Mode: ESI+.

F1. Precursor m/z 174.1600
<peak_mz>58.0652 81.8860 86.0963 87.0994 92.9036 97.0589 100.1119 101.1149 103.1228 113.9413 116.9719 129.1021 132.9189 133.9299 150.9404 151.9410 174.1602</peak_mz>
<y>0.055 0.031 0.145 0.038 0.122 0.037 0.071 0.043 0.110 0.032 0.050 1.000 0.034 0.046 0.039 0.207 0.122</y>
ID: Best ion formula, uncertain: C8H20N3O+. The call may need more than this one scan. Retention 8.7 min.
Candidates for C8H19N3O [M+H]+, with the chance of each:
  1-[3-(dimethylamino)propyl]-3-ethylurea, CCNC(=O)NCCCN(C)C, p=0.14
  none of these, p=0.86
Peak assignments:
  m/z 58.0652 C3H8N+
  m/z 86.0963 C5H12N+ loss of C3H8N2O
  m/z 100.1119 C6H14N+ loss of C2H6N2O
  m/z 103.1228 C5H15N2+ loss of C3H5NO
  m/z 129.1021 C6H13N2O+ loss of C2H7N
  m/z 174.1602 C8H20N3O+ precursor

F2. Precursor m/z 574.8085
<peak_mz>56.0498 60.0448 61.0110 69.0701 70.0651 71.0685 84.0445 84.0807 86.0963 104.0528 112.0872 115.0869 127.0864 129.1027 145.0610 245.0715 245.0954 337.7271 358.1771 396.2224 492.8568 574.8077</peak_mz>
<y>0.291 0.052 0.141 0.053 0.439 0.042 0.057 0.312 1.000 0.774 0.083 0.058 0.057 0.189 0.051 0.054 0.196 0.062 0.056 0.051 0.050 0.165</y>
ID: Low-mass fragments fit 145.0610 C5H9N2O3+, 129.1027 C6H13N2O+, 127.0864 C6H11N2O+, 115.0869 C5H11N2O+, 112.0872 C5H10N3+, 86.0963 C5H12N+, 84.0807 C5H10N+, 84.0445 C4H6NO+, 70.0651 C4H8N+, 69.0701 C5H9+, 60.0448 C2H6NO+, 56.0498 C3H6N+. Commonly read as 86.0963 (leucine or isoleucine immonium), 84.0807 (lysine or pipecolate immonium), 70.0651 (proline immonium), though other structures fit. Retention 4.0 min.

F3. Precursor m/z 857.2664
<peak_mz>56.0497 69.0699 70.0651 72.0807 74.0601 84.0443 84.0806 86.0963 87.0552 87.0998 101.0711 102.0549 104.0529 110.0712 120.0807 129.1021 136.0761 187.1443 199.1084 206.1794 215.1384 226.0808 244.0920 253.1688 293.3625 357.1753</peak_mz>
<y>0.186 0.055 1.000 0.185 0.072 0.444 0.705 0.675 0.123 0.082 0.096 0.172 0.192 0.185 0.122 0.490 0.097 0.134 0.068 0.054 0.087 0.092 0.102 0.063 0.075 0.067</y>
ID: Low-mass fragments fit 136.0761 C8H10NO+, 129.1021 C6H13N2O+, 120.0807 C8H10N+, 110.0712 C5H8N3+, 102.0549 C4H8NO2+, 101.0711 C4H9N2O+, 87.0552 C3H7N2O+, 86.0963 C5H12N+, 84.0806 C5H10N+, 84.0443 C4H6NO+, 74.0601 C3H8NO+, 72.0807 C4H10N+, 70.0651 C4H8N+, 69.0699 C5H9+, 56.0497 C3H6N+. Commonly read as 110.0712 (histidine immonium), 86.0963 (leucine or isoleucine immonium), 84.0806 (lysine or pipecolate immonium), though other structures fit. Retention 4.4 min.

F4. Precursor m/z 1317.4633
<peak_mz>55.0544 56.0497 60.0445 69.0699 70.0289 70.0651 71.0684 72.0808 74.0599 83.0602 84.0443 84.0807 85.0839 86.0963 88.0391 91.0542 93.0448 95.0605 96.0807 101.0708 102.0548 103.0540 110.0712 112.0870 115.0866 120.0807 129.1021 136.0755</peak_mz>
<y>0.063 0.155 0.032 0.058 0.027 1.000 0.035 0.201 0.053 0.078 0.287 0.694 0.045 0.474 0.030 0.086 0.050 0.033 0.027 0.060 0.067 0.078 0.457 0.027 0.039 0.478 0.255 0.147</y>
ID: Low-mass fragments fit 136.0755 C8H10NO+, 129.1021 C6H13N2O+, 120.0807 C8H10N+, 110.0712 C5H8N3+, 103.0540 C8H7+, 102.0548 C4H8NO2+, 101.0708 C4H9N2O+, 91.0542 C7H7+, 86.0963 C5H12N+, 84.0807 C5H10N+, 84.0443 C4H6NO+, 83.0602 C4H7N2+, 74.0599 C3H8NO+, 72.0808 C4H10N+, 70.0651 C4H8N+, 69.0699 C5H9+, 56.0497 C3H6N+, 55.0544 C4H7+. Commonly read as 120.0807 (phenylalanine immonium), 110.0712 (histidine immonium), 86.0963 (leucine or isoleucine immonium), though other structures fit. Retention 4.9 min.

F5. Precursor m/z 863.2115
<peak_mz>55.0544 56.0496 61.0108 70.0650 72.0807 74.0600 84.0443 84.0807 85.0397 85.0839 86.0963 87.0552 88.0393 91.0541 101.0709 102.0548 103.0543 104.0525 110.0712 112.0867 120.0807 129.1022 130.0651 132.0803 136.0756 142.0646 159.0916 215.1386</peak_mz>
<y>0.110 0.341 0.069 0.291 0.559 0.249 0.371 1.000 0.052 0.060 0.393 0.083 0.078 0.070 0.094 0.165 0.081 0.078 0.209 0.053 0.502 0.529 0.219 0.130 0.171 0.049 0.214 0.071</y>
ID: Low-mass fragments fit 159.0916 C10H11N2+, 136.0756 C8H10NO+, 132.0803 C9H10N+, 130.0651 C9H8N+, 129.1022 C6H13N2O+, 120.0807 C8H10N+, 112.0867 C5H10N3+, 110.0712 C5H8N3+, 103.0543 C8H7+, 102.0548 C4H8NO2+, 101.0709 C4H9N2O+, 91.0541 C7H7+, 88.0393 C3H6NO2+, 87.0552 C3H7N2O+, 86.0963 C5H12N+, 85.0397 C3H5N2O+, 84.0807 C5H10N+, 84.0443 C4H6NO+, 74.0600 C3H8NO+, 72.0807 C4H10N+, 70.0650 C4H8N+, 56.0496 C3H6N+, 55.0544 C4H7+. Commonly read as 159.0916 (tryptophan immonium), 136.0756 (tyrosine immonium), 130.0651 (indole methylene), though other structures fit. Retention 4.5 min.

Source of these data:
Species: Mus musculus
Acquired on: Q Exactive
Preparation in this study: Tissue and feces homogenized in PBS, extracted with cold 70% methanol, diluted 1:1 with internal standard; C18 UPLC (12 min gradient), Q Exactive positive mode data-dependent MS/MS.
Extract: 70% methanol
Genotype: wild type
Material: jejunum
Study: BAAT knockout mouse metabolome
Tags: Mouse, bile acid, BAAT
